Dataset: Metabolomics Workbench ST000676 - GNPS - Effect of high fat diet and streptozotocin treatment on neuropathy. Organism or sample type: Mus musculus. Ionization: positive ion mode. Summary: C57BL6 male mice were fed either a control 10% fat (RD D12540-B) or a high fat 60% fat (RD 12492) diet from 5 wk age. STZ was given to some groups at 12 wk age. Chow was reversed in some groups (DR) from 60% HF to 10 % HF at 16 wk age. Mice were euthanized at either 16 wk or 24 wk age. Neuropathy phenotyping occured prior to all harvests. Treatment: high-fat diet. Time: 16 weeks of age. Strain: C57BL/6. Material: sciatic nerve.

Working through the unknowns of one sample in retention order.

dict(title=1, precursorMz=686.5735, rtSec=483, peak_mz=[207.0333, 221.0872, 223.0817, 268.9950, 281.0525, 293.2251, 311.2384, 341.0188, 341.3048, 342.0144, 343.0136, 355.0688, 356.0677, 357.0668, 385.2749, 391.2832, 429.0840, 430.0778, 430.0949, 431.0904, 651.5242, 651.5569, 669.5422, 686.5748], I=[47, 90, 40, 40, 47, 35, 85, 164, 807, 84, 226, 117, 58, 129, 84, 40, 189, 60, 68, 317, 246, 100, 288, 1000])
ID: Best ion formula, uncertain: C43H76NO5+.

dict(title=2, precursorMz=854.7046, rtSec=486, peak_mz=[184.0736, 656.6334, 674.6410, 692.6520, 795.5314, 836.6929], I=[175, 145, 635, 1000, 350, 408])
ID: Ion C50H96NO9+, likely [M+H]+ of C50H95NO9; structure open. Likely class: Sphingolipids. This scan alone may not settle the call.
Peak formulas, by exact mass: 184.0736 = C9H12O4+•; 656.6334 = C44H82NO2+ loss of C6H14O7; 674.6410 = C44H84NO3+ loss of C6H12O6; 692.6520 = C44H86NO4+ loss of C6H10O5; 836.6929 = C50H94NO8+ loss of H2O

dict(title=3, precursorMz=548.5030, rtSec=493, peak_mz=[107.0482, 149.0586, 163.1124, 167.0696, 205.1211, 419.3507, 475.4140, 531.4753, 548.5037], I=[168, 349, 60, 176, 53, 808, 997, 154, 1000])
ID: [M+NH4]+ of C35H62O3; probably Irganox 1076, CCCCCCCCCCCCCCCCCCOC(=O)CCc1cc(C(C)(C)C)c(O)c(C(C)(C)C)c1 or a near isomer. Likely class: Fatty Acyls.
Structure candidates for C35H62O3 [M+NH4]+, most likely first: Irganox 1076, CCCCCCCCCCCCCCCCCCOC(=O)CCc1cc(C(C)(C)C)c(O)c(C(C)(C)C)c1: 0.77; octadecyl 3-(2,3-ditert-butyl-4-hydroxyphenyl)propanoate, CCCCCCCCCCCCCCCCCCOC(=O)CCc1ccc(O)c(C(C)(C)C)c1C(C)(C)C: 0.03; other: 0.20
Peak formulas, by exact mass: 107.0482 = C7H7O+; 149.0586 = C9H9O2+; 163.1124 = C11H15O+; 167.0696 = C9H11O3+; 205.1211 = C13H17O2+; 419.3507 = C27H47O3+ loss of C8H19N; 475.4140 = C31H55O3+ loss of C4H11N; 531.4753 = C35H63O3+ loss of NH3; 548.5037 = C35H66NO3+ precursor

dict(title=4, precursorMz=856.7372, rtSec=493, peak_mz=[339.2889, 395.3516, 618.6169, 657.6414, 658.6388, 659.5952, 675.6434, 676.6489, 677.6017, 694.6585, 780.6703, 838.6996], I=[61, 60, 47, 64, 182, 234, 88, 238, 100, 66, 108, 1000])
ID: Best ion formula, uncertain: C54H98NO6+. This scan alone may not settle the call.
Peak formulas, by exact mass: 339.2889 = C21H39O3+; 395.3516 = C25H47O3+; 618.6169 = C41H80NO2+; 658.6388 = C48H82+•; 659.5952 = C43H79O4+ loss of C11H19NO2; 675.6434 = C48H83O+ loss of C6H15NO5; 676.6489 = C48H84O+•; 677.6017 = C43H81O5+ loss of C11H17NO; 838.6996 = C54H94O6+•

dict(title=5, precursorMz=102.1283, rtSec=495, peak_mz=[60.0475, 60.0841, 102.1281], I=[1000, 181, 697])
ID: Best ion formula, uncertain: C6H16N+.

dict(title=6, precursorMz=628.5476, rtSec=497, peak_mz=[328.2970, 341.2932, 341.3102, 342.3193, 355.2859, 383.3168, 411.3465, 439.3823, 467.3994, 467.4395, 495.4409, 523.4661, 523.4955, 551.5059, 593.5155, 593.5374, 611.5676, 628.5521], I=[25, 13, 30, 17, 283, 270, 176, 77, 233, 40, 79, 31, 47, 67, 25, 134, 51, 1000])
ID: The ion is C37H74NO6+. Likely class: Glycerolipids. This scan alone may not settle the call.
Peak formulas, by exact mass: 355.2859 = C21H39O4+; 383.3168 = C23H43O4+; 411.3465 = C25H47O4+; 495.4409 = C31H59O4+ loss of C6H15NO2; 551.5059 = C35H67O4+ loss of C2H7NO2; 593.5155 = C37H69O5+ loss of H2O + NH3; 628.5521 = C37H74NO6+ precursor

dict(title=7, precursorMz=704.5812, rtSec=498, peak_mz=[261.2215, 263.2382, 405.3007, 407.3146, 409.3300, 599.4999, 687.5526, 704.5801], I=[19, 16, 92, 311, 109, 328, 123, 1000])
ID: Ion C43H78NO6+, likely [M+NH4]+ of C43H74O6; structure open. Likely class: Glycerolipids.
Peak formulas, by exact mass: 261.2215 = C18H29O+; 263.2382 = C18H31O+; 405.3007 = C25H41O4+; 407.3146 = C25H43O4+; 409.3300 = C25H45O4+; 599.4999 = C39H67O4+ loss of C4H11NO2; 687.5526 = C43H75O6+ loss of NH3; 704.5801 = C43H78NO6+ precursor

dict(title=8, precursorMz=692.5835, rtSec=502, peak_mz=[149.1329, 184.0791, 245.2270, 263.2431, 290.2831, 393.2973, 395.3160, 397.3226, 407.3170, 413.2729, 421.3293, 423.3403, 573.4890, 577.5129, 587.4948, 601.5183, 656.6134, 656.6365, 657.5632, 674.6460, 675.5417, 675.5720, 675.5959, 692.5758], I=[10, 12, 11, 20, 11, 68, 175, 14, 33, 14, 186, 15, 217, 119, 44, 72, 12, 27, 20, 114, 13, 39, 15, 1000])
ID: Best ion formula, uncertain: C42H78NO6+.
Peak formulas, by exact mass: 149.1329 = C11H17+; 245.2270 = C18H29+; 290.2831 = C20H36N+; 393.2973 = C24H41O4+; 395.3160 = C24H43O4+; 407.3170 = C25H43O4+; 421.3293 = C26H45O4+; 573.4890 = C37H65O4+ loss of C5H13NO2; 601.5183 = C39H69O4+ loss of C3H9NO2; 692.5758 = C42H78NO6+ precursor

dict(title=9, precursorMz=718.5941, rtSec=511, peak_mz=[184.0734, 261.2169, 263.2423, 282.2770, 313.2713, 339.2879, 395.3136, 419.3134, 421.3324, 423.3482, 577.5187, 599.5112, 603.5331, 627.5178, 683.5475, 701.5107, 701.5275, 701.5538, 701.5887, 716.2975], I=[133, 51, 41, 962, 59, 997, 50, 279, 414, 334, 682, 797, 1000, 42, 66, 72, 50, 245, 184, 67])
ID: Best ion formula, uncertain: C44H80NO6+.
Peak formulas, by exact mass: 184.0734 = C9H12O4+•; 282.2770 = C18H36NO+; 313.2713 = C19H37O3+; 339.2879 = C21H39O3+; 395.3136 = C24H43O4+; 419.3134 = C26H43O4+; 421.3324 = C26H45O4+; 423.3482 = C26H47O4+; 577.5187 = C37H69O4+ loss of C7H11NO2; 603.5331 = C39H71O4+ loss of C5H9NO2

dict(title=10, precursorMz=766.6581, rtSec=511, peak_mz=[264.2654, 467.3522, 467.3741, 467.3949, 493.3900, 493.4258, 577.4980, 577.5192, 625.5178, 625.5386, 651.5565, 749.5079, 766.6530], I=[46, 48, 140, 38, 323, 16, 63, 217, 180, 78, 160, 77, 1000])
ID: Best ion formula, uncertain: C46H88NO7+.
Peak formulas, by exact mass: 467.3741 = C28H51O5+; 493.3900 = C30H53O5+; 493.4258 = C31H57O4+; 577.5192 = C37H69O4+ loss of C9H19NO3; 625.5386 = C38H73O6+ loss of C8H15NO; 651.5565 = C40H75O6+ loss of C6H13NO; 766.6530 = C46H88NO7+ precursor

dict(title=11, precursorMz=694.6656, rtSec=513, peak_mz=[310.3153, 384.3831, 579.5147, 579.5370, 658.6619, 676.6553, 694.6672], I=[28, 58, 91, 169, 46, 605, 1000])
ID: Likely inorganic or metal-containing ion.

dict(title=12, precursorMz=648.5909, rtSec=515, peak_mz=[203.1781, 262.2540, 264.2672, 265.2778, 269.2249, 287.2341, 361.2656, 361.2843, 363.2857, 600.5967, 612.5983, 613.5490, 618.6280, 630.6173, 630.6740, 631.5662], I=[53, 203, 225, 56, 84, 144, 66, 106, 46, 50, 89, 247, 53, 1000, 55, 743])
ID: Best ion formula, uncertain: C41H78NO4+. This ion alone may not settle the call.

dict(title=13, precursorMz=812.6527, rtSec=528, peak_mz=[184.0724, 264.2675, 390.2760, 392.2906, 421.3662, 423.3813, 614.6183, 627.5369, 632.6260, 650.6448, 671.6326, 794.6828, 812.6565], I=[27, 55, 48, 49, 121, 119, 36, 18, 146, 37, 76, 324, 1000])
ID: The ion is C47H91NO7P+. Likely class: Glycerophospholipids.
Peak formulas, by exact mass: 184.0724 = C5H15NO4P+; 264.2675 = C18H34N+; 392.2906 = C20H43NO4P+; 421.3662 = C27H49O3+; 423.3813 = C27H51O3+; 614.6183 = C42H80NO+ loss of C5H11O6P; 650.6448 = C42H84NO3+ loss of C5H7O4P; 671.6326 = C45H83O3+ loss of C2H8NO4P; 812.6565 = C47H91NO7P+ precursor

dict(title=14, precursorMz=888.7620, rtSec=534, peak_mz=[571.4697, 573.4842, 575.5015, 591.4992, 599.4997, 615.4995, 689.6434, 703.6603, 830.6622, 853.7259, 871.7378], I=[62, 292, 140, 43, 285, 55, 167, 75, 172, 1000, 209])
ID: Ion C55H102NO7+, likely [M+NH4]+ of C55H98O7; structure open. Likely class: Glycerolipids.
Peak formulas, by exact mass: 571.4697 = C37H63O4+; 573.4842 = C37H65O4+; 575.5015 = C37H67O4+; 591.4992 = C37H67O5+; 599.4997 = C39H67O4+; 615.4995 = C39H67O5+; 689.6434 = C45H85O4+ loss of C10H17NO3; 703.6603 = C46H87O4+ loss of C9H15NO3; 853.7259 = C55H97O6+ loss of H2O + NH3; 871.7378 = C55H99O7+ loss of NH3

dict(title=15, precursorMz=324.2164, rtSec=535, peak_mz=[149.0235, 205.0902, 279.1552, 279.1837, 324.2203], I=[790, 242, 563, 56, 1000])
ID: Best ion formula, uncertain: C18H30NO4+. This spectrum alone may not be enough to confirm it.

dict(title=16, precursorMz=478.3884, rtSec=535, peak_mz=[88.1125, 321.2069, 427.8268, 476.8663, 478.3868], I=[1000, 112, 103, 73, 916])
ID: Best ion formula, uncertain: C29H52NO4+. Likely class: Steroids and steroid derivatives.
Peak formulas, by exact mass: 88.1125 = C5H14N+; 321.2069 = C19H29O4+ loss of C10H23N; 478.3868 = C29H52NO4+ precursor
